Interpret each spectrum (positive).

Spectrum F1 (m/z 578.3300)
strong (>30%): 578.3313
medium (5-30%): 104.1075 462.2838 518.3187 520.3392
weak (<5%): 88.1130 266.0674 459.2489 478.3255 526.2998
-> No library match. Formula: undetermined. By mass alone: 104.1075 C5H14NO+, 88.1130 C5H14N+. Possible markers: 104.1075 (choline). Elutes at 1.7 min.

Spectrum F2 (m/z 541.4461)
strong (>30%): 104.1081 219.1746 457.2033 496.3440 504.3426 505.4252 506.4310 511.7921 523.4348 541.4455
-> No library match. Formula: undetermined. Precursor loses 2 H2O to 505.4252. By mass alone: 104.1081 C5H14NO+. Possible markers: 104.1081 (choline). Elutes at 1.8 min.

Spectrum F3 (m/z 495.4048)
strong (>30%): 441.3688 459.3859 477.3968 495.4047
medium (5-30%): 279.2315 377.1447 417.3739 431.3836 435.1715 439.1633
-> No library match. Formula: undetermined. Precursor loses H2O to 477.3968, 2 H2O to 459.3859. Elutes at 1.9 min.

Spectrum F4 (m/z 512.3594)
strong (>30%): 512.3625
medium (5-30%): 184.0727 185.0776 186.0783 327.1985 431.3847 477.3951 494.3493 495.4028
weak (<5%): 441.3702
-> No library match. Formula: undetermined. Precursor loses H2O to 494.3493. Elutes at 1.9 min.

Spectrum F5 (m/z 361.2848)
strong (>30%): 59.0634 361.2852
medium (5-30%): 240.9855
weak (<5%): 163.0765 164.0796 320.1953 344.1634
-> Ion formula C22H37N2O2+; adduct and structure open. Another ion of the same compound would help confirm this. Some main peaks are unassigned, so the spectrum may be mixed. Elutes at 2.0 min.

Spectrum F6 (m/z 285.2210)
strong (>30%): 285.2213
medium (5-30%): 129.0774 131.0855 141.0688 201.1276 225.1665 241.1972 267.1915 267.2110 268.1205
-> Ion formula C20H29O+; adduct and structure open. Elutes at 2.0 min.

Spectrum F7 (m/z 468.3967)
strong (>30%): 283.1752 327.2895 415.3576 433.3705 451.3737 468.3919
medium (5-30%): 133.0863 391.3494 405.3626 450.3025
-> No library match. Formula: undetermined. Precursor loses NH3 to 451.3737. Elutes at 2.0 min.

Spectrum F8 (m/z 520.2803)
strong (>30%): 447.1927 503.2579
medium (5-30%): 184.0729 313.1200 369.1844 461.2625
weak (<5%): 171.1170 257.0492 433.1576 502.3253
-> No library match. Formula candidates: C30H38N3O5+, score 0.19. Elutes at 2.0 min.

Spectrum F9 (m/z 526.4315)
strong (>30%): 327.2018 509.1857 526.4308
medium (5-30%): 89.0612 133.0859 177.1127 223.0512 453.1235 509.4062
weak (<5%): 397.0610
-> Ion C27H60NO8+, likely [M+NH4]+ of C27H56O8; structure open. Elutes at 2.1 min.

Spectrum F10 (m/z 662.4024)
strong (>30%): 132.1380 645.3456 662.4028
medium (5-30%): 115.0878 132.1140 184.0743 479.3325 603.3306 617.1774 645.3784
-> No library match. Formula: undetermined. By mass alone: 132.1380 C7H18NO+, 132.1140 C5H14N3O+, 115.0878 C5H11N2O+. Elutes at 2.1 min.

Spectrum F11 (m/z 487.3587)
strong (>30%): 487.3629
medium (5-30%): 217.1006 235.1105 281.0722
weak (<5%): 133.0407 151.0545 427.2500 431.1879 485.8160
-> Best ion formula, uncertain: C25H52NaO7+. Another ion of the same compound would help confirm this. Elutes at 2.1 min.

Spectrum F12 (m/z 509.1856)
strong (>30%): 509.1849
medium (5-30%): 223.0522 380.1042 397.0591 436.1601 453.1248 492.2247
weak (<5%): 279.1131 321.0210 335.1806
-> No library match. Formula: undetermined. Precursor loses C4H8 to 453.1248. Elutes at 2.1 min.

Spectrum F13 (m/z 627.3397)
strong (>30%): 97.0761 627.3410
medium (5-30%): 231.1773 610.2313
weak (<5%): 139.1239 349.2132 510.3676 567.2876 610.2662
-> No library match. Formula: undetermined. By mass alone: 139.1239 C8H15N2+, 97.0761 C5H9N2+. Elutes at 2.2 min.

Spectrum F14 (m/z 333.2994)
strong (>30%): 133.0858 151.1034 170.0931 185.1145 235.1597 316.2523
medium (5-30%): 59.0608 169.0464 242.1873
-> Ion formula C19H41O4+; adduct and structure open. A better scan would help confirm this. Elutes at 2.3 min.

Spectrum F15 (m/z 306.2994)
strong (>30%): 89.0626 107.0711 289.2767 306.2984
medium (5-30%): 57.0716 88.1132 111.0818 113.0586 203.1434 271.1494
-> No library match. Formula: undetermined. By mass alone: 107.0711 C4H11O3+, 88.1132 C5H14N+. Elutes at 2.3 min.

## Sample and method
Method: positive mode
Run type: pooled QC
Dataset: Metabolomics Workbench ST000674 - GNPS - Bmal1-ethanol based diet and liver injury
Tags: Metabolomics Workbench, ST000674, MS analysis
